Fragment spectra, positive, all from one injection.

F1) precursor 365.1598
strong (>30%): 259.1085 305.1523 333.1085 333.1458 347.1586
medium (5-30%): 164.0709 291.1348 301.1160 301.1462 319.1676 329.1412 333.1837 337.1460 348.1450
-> Reads as metal adduct ion. (p = 0.70). Eluted at 284 s.

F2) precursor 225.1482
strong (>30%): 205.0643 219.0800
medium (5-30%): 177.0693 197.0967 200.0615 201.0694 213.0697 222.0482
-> Best ion formula, uncertain: C13H21O3+. The call may need more than this one scan. Eluted at 291 s.

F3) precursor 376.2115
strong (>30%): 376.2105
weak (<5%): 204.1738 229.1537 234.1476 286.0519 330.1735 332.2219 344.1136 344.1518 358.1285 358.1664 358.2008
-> Composition C21H30NO5+; not identified further. A better scan would help confirm this. Eluted at 273 s.

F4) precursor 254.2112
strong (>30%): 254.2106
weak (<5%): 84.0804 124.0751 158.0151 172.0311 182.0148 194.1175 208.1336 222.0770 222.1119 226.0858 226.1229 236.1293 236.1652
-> Best ion formula, uncertain: C15H28NO2+. The call may need more than this one scan. Eluted at 273 s.

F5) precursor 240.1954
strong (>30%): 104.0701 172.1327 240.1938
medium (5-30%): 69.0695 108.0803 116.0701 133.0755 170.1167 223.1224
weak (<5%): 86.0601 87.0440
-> Likely formula C14H25NO2 ([M+H]+, ion C14H26NO2+). (p = 0.83). Eluted at 266 s.
Candidates for C14H25NO2 [M+H]+, with the chance of each: CC(C)=CCN(CC=C(C)C)CCCC(=O)O (in silico), p=11%; something else, p=89%
Peaks: 69.0695: C5H9+; 86.0601: C4H8NO+; 87.0440: C4H7O2+; 104.0701: C4H10NO2+; 108.0803: C7H10N+; 116.0701: C5H10NO2+; 170.1167: C9H16NO2+; 172.1327: C9H18NO2+; 240.1938: C14H26NO2+ (precursor)

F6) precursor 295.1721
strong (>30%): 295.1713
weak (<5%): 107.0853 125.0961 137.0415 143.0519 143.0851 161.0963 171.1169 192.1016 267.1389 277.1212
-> Losses from the precursor: C2H4 to 267.1389. By mass alone: 107.0853 C8H11+. Candidate ion formulas, none certain: C17H27O2S+, score 0.37. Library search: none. Eluted at 276 s.

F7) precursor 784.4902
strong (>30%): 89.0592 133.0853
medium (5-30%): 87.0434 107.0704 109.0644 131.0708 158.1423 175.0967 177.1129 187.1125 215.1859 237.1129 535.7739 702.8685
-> [M+NH4]+ of C34H70O18, probably HO-PEG17-OH, OCCOCCOCCOCCOCCOCCOCCOCCOCCOCCOCCOCCOCCOCCOCCOCCOCCO. Likely class: Organooxygen compounds. (p = 0.83). Eluted at 287 s.
Candidates for C34H70O18 [M+NH4]+, with the chance of each: HO-PEG17-OH, OCCOCCOCCOCCOCCOCCOCCOCCOCCOCCOCCOCCOCCOCCOCCOCCOCCO, p=83%; something else, p=17%
Peaks: 87.0434: C4H7O2+; 89.0592: C4H9O2+; 107.0704: C4H11O3+; 109.0644: C7H9O+; 133.0853: C6H13O3+; 175.0967: C8H15O4+

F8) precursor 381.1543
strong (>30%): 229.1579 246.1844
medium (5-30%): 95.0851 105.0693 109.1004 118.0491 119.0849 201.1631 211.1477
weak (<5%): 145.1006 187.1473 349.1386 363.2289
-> Best ion formula, uncertain: C19H25O8+. Another ion of the same compound would help confirm this. (p = 0.66). Eluted at 281 s.
Peaks: 95.0851: C7H11+; 105.0693: C8H9+; 109.1004: C8H13+; 119.0849: C9H11+; 145.1006: C11H13+; 187.1473: C14H19+; 201.1631: C15H21+; 211.1477: C16H19+; 229.1579: C16H21O+

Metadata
Source given for the study: environmental samples
MS platform: LTQ Orbitrap Elite
This injection: material: seawater dissolved organic matter; setting: coastal pier, diel sampling; method: positive mode DDA LC-MS/MS, LTQ Orbitrap Elite; extract: PPL solid-phase extraction
Project: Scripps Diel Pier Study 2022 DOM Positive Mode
